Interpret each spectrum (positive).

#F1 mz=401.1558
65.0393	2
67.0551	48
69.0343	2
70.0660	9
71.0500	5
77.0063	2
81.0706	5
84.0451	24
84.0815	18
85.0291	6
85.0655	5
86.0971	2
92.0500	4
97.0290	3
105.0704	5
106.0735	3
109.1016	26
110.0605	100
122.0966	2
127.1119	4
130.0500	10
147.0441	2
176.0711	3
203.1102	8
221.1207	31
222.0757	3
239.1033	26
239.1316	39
Losses from the precursor: C6H10O5 to 239.1033. Low-mass fragments fit 130.0500 C5H8NO3+, 110.0605 C6H8NO+, 109.1016 C8H13+, 105.0704 C8H9+, 85.0291 C4H5O2+, 84.0815 C5H10N+, 84.0451 C4H6NO+. CE 27.5.

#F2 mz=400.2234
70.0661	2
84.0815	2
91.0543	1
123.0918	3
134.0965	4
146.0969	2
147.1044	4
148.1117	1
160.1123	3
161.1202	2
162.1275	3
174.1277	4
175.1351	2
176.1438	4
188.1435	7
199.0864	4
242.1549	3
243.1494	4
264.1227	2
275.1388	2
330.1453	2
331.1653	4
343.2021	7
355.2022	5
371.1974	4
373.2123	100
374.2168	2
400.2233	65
Ion C22H30N3O4+, likely [M+H]+ of C22H29N3O4; structure open. CE 27.5.

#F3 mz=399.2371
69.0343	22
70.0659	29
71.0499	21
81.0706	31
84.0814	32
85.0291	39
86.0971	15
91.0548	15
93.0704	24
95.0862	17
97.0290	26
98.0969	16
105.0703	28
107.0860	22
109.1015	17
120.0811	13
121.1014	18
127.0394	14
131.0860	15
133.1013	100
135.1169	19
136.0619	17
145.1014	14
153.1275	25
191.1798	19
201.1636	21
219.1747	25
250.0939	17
Losses from the precursor: C6H12O6 to 219.1747. Low-mass fragments fit 153.1275 C10H17O+, 133.1013 C10H13+, 105.0703 C8H9+, 97.0290 C5H5O2+, 93.0704 C7H9+, 85.0291 C4H5O2+, 84.0814 C5H10N+, 81.0706 C6H9+. CE 27.5.

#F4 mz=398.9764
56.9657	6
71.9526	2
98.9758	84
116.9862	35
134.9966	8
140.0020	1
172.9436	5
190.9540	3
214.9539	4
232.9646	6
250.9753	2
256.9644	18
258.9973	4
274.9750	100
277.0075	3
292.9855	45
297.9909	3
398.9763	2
Reads as inorganic or metal-containing ion. CE 27.5.

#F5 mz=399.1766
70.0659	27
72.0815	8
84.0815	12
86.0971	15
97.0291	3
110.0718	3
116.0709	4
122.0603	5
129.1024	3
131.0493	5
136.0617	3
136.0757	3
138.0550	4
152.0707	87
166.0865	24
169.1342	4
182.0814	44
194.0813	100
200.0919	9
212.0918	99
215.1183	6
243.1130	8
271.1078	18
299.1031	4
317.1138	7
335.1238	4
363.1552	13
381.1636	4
Tentative composition C18H27N2O8+. CE 27.5.

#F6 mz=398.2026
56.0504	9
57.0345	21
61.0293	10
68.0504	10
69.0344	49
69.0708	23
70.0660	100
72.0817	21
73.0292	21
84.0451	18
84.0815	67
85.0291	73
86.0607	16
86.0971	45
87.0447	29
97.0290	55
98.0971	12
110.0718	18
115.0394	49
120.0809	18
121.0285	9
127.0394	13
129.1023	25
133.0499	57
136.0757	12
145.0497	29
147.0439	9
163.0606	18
Low-mass fragments fit 133.0499 C5H9O4+, 129.1023 C6H13N2O+, 115.0394 C5H7O3+, 97.0290 C5H5O2+, 87.0447 C4H7O2+, 86.0971 C5H12N+, 85.0291 C4H5O2+, 84.0815 C5H10N+. CE 27.5.

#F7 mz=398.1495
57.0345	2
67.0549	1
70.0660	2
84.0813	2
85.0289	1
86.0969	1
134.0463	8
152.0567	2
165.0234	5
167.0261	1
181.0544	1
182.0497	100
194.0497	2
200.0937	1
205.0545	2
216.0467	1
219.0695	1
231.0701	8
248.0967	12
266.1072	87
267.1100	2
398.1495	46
Losses from the precursor: C5H8O4 to 266.1072. Tentatively 2-Methylthioribosyl-trans-zeatin, CSc1nc(NCC=C(C)CO)c2ncn(C3OC(CO)C(O)C3O)c2n1 (C16H23N5O5S, [M+H]+). CE 27.5.
Ranked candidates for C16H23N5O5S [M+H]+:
2-Methylthioribosyl-trans-zeatin, CSc1nc(NCC=C(C)CO)c2ncn(C3OC(CO)C(O)C3O)c2n1, p=0.69
other, p=0.31

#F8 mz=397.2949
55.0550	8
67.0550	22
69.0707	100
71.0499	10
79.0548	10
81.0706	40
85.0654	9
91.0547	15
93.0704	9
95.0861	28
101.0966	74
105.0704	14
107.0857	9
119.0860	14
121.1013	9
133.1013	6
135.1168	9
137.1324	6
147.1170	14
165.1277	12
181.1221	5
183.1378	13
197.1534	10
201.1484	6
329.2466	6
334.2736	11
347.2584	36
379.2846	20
Losses from the precursor: H2O to 379.2846. Ion C23H41O5+, likely [M+H]+ of C23H40O5; structure open. CE 27.5.

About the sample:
Study organism: Sedum alfredii
Acquired on: Q Exactive
Project: Reference metabolome of Sedum alfredii, several tissues, redundant spectra removed
